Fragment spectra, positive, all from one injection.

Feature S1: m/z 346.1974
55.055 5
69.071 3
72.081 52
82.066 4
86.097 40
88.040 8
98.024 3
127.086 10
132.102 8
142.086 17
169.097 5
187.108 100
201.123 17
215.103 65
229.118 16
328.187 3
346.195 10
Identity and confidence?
Fragments with one fitting formula: 142.086 C7H12NO2+, 132.102 C6H14NO2+, 127.086 C6H11N2O+, 88.040 C3H6NO2+, 86.097 C5H12N+. Commonly read as 86.097 (leucine or isoleucine immonium), though other structures fit. No confident formula. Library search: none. Observed at 1.8 min.

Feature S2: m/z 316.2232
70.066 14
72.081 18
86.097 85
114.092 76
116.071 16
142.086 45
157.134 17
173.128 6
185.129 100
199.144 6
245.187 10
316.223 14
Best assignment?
Fragments with one fitting formula: 173.128 C8H17N2O2+, 157.134 C8H17N2O+, 142.086 C7H12NO2+, 116.071 C5H10NO2+, 114.092 C6H12NO+. No confident formula. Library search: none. Observed at 1.9 min.

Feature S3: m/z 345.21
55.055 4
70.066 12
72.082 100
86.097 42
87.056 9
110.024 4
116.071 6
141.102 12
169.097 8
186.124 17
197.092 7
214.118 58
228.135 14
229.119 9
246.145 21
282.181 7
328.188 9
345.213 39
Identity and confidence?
Fragments with one fitting formula: 141.102 C7H13N2O+, 116.071 C5H10NO2+, 86.097 C5H12N+. Commonly read as 86.097 (leucine or isoleucine immonium), though other structures fit. No confident formula. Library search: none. Observed at 1.9 min.

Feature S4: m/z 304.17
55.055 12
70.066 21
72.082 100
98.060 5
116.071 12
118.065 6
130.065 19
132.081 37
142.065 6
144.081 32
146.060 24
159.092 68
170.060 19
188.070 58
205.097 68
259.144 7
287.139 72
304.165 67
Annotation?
Fragments with one fitting formula: 144.081 C10H10N+, 142.065 C10H8N+, 132.081 C9H10N+, 130.065 C9H8N+, 118.065 C8H8N+, 116.071 C5H10NO2+. Commonly read as 130.065 (indole methylene), though other structures fit. No confident formula. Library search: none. Observed at 1.9 min.

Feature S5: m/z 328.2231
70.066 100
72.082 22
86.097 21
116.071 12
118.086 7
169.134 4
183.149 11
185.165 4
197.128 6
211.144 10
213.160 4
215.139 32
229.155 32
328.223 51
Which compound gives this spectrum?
Fragments with one fitting formula: 118.086 C5H12NO2+, 116.071 C5H10NO2+, 86.097 C5H12N+. Commonly read as 86.097 (leucine or isoleucine immonium), though other structures fit. No confident formula. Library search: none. Observed at 1.9 min.

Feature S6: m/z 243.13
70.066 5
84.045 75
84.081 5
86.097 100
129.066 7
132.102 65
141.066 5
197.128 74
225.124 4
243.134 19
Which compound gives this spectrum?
Fragments with one fitting formula: 132.102 C6H14NO2+, 86.097 C5H12N+. Commonly read as 86.097 (leucine or isoleucine immonium), though other structures fit. No confident formula. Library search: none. Observed at 1.9 min.

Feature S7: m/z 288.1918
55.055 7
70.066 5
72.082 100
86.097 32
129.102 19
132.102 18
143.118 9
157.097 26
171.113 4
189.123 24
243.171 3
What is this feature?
Fragments with one fitting formula: 157.097 C7H13N2O2+, 143.118 C7H15N2O+, 132.102 C6H14NO2+, 129.102 C6H13N2O+, 86.097 C5H12N+. Commonly read as 86.097 (leucine or isoleucine immonium), though other structures fit. No confident formula. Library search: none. Observed at 1.9 min.

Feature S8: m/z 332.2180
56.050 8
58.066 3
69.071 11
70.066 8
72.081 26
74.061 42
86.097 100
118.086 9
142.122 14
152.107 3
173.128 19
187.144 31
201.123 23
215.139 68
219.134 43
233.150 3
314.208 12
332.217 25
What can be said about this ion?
Fragments with one fitting formula: 118.086 C5H12NO2+, 86.097 C5H12N+, 70.066 C4H8N+. Commonly read as 86.097 (leucine or isoleucine immonium), though other structures fit. No confident formula. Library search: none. Observed at 1.9 min.

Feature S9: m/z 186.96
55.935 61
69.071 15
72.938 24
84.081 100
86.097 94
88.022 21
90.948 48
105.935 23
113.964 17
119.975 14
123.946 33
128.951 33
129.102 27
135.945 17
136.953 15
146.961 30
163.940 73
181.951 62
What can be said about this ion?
Likely inorganic or metal-containing ion. Estimated probability 0.80. Observed at 1.9 min.

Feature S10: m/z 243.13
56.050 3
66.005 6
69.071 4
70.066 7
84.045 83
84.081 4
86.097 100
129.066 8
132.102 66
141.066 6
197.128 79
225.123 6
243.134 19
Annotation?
Fragments with one fitting formula: 132.102 C6H14NO2+. No confident formula. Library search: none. Observed at 1.9 min.

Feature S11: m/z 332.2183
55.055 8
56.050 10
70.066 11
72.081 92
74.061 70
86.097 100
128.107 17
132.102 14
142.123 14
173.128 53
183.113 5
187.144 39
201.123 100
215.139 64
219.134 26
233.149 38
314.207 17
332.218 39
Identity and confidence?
Fragments with one fitting formula: 173.128 C8H17N2O2+, 142.123 C8H16NO+, 132.102 C6H14NO2+, 128.107 C7H14NO+, 86.097 C5H12N+. Commonly read as 86.097 (leucine or isoleucine immonium), though other structures fit. No confident formula. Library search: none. Observed at 1.9 min.

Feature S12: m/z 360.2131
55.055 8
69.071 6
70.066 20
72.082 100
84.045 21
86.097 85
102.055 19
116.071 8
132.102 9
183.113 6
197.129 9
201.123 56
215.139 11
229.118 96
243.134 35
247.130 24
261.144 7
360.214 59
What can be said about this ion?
Fragments with one fitting formula: 132.102 C6H14NO2+, 116.071 C5H10NO2+, 102.055 C4H8NO2+, 86.097 C5H12N+, 84.045 C4H6NO+. Commonly read as 86.097 (leucine or isoleucine immonium), 84.045 (glutamate or glutamine fragment), though other structures fit. No confident formula. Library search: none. Observed at 1.9 min.

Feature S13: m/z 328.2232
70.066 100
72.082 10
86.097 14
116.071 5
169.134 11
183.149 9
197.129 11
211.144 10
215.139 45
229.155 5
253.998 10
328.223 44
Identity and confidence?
Fragments with one fitting formula: 169.134 C9H17N2O+, 116.071 C5H10NO2+. No confident formula. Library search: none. Observed at 2.0 min.

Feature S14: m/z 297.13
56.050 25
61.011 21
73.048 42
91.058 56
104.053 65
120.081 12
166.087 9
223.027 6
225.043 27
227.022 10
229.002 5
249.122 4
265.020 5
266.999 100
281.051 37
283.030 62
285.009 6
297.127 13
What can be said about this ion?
No confident formula. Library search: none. Observed at 2.0 min.

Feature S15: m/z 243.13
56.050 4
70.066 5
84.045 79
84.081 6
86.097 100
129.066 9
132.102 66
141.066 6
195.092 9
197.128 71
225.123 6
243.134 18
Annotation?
Fragments with one fitting formula: 132.102 C6H14NO2+, 84.081 C5H10N+, 84.045 C4H6NO+. Commonly read as 84.045 (glutamate or glutamine fragment), though other structures fit. No confident formula. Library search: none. Observed at 2.0 min.

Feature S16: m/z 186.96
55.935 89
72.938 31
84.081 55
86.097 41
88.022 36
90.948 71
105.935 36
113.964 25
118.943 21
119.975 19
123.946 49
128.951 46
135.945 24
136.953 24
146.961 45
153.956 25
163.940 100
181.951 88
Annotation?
Likely inorganic or metal-containing ion. Estimated probability 0.80. Observed at 2.0 min.

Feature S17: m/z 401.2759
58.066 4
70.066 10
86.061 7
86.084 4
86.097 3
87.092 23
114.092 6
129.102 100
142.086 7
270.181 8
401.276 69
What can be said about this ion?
Fragments with one fitting formula: 142.086 C7H12NO2+, 129.102 C6H13N2O+, 114.092 C6H12NO+, 87.092 C4H11N2+. No confident formula. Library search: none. Observed at 2.0 min.

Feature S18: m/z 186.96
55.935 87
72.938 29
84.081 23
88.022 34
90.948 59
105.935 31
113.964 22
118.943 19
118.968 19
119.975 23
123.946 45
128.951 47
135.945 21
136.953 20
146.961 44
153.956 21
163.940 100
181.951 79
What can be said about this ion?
Likely inorganic or metal-containing ion. Estimated probability 0.80. Observed at 2.0 min.

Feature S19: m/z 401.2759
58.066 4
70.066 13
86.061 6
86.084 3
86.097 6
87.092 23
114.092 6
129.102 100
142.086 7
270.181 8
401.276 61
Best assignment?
Fragments with one fitting formula: 142.086 C7H12NO2+, 129.102 C6H13N2O+, 114.092 C6H12NO+, 87.092 C4H11N2+, 86.097 C5H12N+. No confident formula. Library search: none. Observed at 2.0 min.

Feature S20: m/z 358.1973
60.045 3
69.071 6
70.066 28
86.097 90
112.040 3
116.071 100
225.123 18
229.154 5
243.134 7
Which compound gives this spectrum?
Fragments with one fitting formula: 116.071 C5H10NO2+, 86.097 C5H12N+. Commonly read as 86.097 (leucine or isoleucine immonium), though other structures fit. No confident formula. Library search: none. Observed at 2.1 min.

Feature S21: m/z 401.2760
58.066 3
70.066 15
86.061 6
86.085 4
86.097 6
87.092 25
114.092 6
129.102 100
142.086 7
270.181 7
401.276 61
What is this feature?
Fragments with one fitting formula: 142.086 C7H12NO2+, 129.102 C6H13N2O+, 114.092 C6H12NO+, 86.061 C4H8NO+. No confident formula. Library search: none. Observed at 2.1 min.

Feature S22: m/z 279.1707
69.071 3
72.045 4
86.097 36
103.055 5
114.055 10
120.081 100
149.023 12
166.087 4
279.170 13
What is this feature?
Fragments with one fitting formula: 120.081 C8H10N+, 114.055 C5H8NO2+. Commonly read as 120.081 (phenylalanine immonium), though other structures fit. No confident formula. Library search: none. Observed at 2.1 min.

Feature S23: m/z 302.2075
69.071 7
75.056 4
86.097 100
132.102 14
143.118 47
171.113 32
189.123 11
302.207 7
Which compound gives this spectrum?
Fragments with one fitting formula: 171.113 C8H15N2O2+, 143.118 C7H15N2O+, 132.102 C6H14NO2+. No confident formula. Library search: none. Observed at 2.1 min.

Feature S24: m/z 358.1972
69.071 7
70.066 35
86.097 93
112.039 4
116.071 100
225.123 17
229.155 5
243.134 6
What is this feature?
Fragments with one fitting formula: 116.071 C5H10NO2+, 86.097 C5H12N+. Commonly read as 86.097 (leucine or isoleucine immonium), though other structures fit. No confident formula. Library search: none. Observed at 2.1 min.

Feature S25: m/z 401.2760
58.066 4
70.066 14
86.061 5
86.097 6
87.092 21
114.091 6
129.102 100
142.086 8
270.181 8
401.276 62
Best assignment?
Fragments with one fitting formula: 142.086 C7H12NO2+, 129.102 C6H13N2O+, 114.091 C6H12NO+, 87.092 C4H11N2+, 86.097 C5H12N+. No confident formula. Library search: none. Observed at 2.1 min.

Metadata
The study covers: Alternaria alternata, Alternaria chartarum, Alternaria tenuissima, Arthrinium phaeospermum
Mass spectrometer: Q Exactive Plus
Preparation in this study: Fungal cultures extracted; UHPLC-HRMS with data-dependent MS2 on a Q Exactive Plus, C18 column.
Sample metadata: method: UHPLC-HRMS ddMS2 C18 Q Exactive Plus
Data set: environmental fungi dataset 01
Repository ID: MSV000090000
